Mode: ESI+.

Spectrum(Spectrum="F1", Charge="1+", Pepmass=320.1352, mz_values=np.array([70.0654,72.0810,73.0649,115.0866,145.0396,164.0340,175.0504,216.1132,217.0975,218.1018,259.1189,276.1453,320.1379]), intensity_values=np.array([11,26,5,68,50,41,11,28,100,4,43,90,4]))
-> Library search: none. Candidate ion formulas, none certain: C14H18N5O4+ 0.50. Neutral losses: CO2 to 276.1453. Small ions: 115.0866 C5H11N2O+, 72.0810 C4H10N+, 70.0654 C4H8N+. Eluted at 91 s.

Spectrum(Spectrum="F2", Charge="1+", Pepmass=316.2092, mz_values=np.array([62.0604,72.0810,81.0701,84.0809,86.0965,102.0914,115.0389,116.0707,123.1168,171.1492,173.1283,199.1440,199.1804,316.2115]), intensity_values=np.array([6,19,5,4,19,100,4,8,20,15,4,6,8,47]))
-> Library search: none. Formula: undetermined. Small ions: 123.1168 C9H15+, 116.0707 C5H10NO2+, 86.0965 C5H12N+, 81.0701 C6H9+, 72.0810 C4H10N+, 62.0604 C2H8NO+. Often a marker: 86.0965 (leucine or isoleucine immonium); isomers are possible. Eluted at 92 s.

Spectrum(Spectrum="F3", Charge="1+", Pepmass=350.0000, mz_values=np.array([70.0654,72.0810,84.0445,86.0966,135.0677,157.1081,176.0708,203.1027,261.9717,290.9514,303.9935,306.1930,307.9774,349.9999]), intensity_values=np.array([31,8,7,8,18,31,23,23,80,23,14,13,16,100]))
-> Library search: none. Formula: undetermined. Neutral losses: CH2O2 to 303.9935. Small ions: 86.0966 C5H12N+, 84.0445 C4H6NO+, 72.0810 C4H10N+, 70.0654 C4H8N+. Often a marker: 70.0654 (proline immonium); isomers are possible. Eluted at 92 s.

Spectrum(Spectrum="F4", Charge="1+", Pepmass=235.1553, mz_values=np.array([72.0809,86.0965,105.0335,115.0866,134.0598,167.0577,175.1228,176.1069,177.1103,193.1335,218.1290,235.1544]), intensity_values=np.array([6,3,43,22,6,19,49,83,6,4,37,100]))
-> [M+H]+ of C12H18N4O, probably benzoylagmatine, N=C(N)NCCCCNC(=O)c1ccccc1. Eluted at 93 s.
Candidates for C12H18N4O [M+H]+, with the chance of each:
73% benzoylagmatine, N=C(N)NCCCCNC(=O)c1ccccc1
27% something else
Peaks:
235.1544: precursor
218.1290: C12H16N3O+ (NH3 lost)
193.1335: C11H17N2O+ (CH2N2 lost)
176.1069: C11H14NO+ (CH5N3 lost)
175.1228: C11H15N2+ (CH4N2O lost)
134.0598: C8H8NO+
115.0866: C5H11N2O+
105.0335: C7H5O+ benzoyl
72.0809: C4H10N+

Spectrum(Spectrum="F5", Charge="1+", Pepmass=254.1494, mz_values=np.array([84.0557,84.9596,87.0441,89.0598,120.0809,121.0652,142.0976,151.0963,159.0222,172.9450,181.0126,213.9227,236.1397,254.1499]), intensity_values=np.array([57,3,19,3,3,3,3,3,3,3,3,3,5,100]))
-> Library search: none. Candidate ion formulas, none certain: C12H20N3O3+ 0.89. The first would be C12H19N3O3 as [M+H]+. If C12H20N3O3+: fragment formulas: 236.1397 C12H18N3O2+, 142.0976 C6H12N3O+, 121.0652 C8H9O+, 120.0809 C8H10N+, 87.0441 C4H7O2+, 84.0557 C3H6N3+. Eluted at 94 s.

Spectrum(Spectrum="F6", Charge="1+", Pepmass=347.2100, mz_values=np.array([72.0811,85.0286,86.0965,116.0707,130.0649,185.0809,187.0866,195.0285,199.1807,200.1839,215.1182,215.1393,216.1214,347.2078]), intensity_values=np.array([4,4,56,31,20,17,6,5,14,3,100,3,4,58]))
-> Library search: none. Formula: undetermined. Small ions: 130.0649 C9H8N+, 116.0707 C5H10NO2+, 86.0965 C5H12N+. Often a marker: 130.0649 (indole methylene), 86.0965 (leucine or isoleucine immonium); isomers are possible. Eluted at 94 s.

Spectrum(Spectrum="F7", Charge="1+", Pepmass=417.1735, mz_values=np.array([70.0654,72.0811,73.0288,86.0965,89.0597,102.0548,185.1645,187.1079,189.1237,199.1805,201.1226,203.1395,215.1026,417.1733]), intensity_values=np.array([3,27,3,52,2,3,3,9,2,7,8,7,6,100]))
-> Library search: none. Formula: undetermined. Small ions: 102.0548 C4H8NO2+, 86.0965 C5H12N+, 73.0288 C3H5O2+, 72.0811 C4H10N+, 70.0654 C4H8N+. Often a marker: 86.0965 (leucine or isoleucine immonium); isomers are possible. Eluted at 95 s.

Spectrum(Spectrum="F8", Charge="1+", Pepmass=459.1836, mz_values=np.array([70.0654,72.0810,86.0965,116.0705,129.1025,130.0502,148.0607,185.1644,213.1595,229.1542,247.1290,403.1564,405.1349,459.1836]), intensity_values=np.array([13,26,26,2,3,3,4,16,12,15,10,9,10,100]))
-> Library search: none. Candidate ion formulas, none certain: C16H31N2O13+ 0.17. Small ions: 130.0502 C5H8NO3+, 129.1025 C6H13N2O+, 116.0705 C5H10NO2+, 86.0965 C5H12N+, 72.0810 C4H10N+, 70.0654 C4H8N+. Often a marker: 86.0965 (leucine or isoleucine immonium), 70.0654 (proline immonium); isomers are possible. Eluted at 96 s.

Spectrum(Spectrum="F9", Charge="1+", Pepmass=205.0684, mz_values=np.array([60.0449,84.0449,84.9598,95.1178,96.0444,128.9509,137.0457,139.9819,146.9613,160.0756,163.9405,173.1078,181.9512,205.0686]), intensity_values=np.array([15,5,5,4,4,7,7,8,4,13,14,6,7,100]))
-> Tentative composition C6H14NaO6+. This scan alone may not settle the call. Eluted at 96 s.

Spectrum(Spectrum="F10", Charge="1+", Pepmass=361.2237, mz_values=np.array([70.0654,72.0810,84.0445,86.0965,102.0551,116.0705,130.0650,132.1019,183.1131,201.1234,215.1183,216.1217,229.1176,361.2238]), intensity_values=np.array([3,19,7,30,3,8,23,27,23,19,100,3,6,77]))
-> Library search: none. Candidate ion formulas, none certain: C19H29N4O3+ 0.16. Small ions: 130.0650 C9H8N+, 116.0705 C5H10NO2+, 86.0965 C5H12N+, 84.0445 C4H6NO+, 72.0810 C4H10N+. Often a marker: 130.0650 (indole methylene), 86.0965 (leucine or isoleucine immonium); isomers are possible. Eluted at 97 s.

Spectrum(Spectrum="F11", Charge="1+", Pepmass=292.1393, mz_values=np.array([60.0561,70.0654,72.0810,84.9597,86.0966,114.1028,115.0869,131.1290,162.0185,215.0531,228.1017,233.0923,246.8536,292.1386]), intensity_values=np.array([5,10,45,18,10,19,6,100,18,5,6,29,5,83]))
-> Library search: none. Candidate ion formulas, none certain: C13H18N5O3+ 0.36. Small ions: 131.1290 C5H15N4+, 115.0869 C5H11N2O+, 86.0966 C5H12N+, 72.0810 C4H10N+, 70.0654 C4H8N+. Eluted at 97 s.

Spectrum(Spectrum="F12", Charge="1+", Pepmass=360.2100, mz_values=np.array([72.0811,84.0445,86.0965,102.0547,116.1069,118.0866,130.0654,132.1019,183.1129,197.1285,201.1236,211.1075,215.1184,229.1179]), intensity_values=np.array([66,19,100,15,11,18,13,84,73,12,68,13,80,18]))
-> Tentatively Glu-Val-Leu, CC(C)CC(NC(=O)C(NC(=O)C(N)CCC(=O)O)C(C)C)C(=O)O or a related isomer (C16H29N3O6, [M+H]+). Eluted at 98 s.
Candidates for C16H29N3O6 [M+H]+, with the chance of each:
36% Glu-Val-Leu, CC(C)CC(NC(=O)C(NC(=O)C(N)CCC(=O)O)C(C)C)C(=O)O
5% Glu-Val-Ile, CCC(C)C(NC(=O)C(NC(=O)C(N)CCC(=O)O)C(C)C)C(=O)O
59% something else
Peaks:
229.1179: C10H17N2O4+
215.1184: C13H15N2O+
211.1075: C10H15N2O3+
201.1236: C9H17N2O3+
197.1285: C10H17N2O2+
183.1129: C9H15N2O2+
132.1019: C6H14NO2+
130.0654: C9H8N+
118.0866: C5H12NO2+
116.1069: C6H14NO+
102.0547: C4H8NO2+
86.0965: C5H12N+
84.0445: C4H6NO+
72.0811: C4H10N+

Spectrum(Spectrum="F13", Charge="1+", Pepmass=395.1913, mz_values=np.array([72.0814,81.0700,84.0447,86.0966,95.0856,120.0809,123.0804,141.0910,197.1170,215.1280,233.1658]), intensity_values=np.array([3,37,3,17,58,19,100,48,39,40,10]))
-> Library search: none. Formula: undetermined. Neutral losses: C6H12O6 to 215.1280. Small ions: 120.0809 C8H10N+, 95.0856 C7H11+, 86.0966 C5H12N+, 81.0700 C6H9+. Often a marker: 120.0809 (phenylalanine immonium), 86.0966 (leucine or isoleucine immonium); isomers are possible. Eluted at 99 s.

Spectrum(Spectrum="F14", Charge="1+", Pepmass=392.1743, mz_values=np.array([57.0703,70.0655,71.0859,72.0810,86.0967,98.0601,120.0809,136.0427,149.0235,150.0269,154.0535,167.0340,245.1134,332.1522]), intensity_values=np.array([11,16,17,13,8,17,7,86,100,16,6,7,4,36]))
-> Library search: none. Formula: undetermined. Neutral losses: C2H4O2 to 332.1522. Small ions: 120.0809 C8H10N+, 86.0967 C5H12N+, 72.0810 C4H10N+, 71.0859 C5H11+, 70.0655 C4H8N+, 57.0703 C4H9+. Often a marker: 70.0655 (proline immonium); isomers are possible. Eluted at 100 s.

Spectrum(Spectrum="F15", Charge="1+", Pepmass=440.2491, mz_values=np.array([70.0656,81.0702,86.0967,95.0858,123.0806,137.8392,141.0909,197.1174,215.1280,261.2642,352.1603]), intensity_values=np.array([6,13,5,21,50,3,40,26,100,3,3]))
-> Tentative composition C20H34N5O6+. The call may need more than this one scan. Eluted at 100 s.
Peaks:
197.1174: C11H17O3+
141.0909: C8H13O2+
123.0806: C8H11O+
95.0858: C7H11+
86.0967: C5H12N+
81.0702: C6H9+
70.0656: C4H8N+

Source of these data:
Source given for the study: environmental samples
MS platform: Q Exactive
Preparation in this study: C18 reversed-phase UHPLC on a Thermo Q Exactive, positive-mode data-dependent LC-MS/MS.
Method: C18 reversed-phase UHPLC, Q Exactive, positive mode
Title: EMP 500 Metabolomics
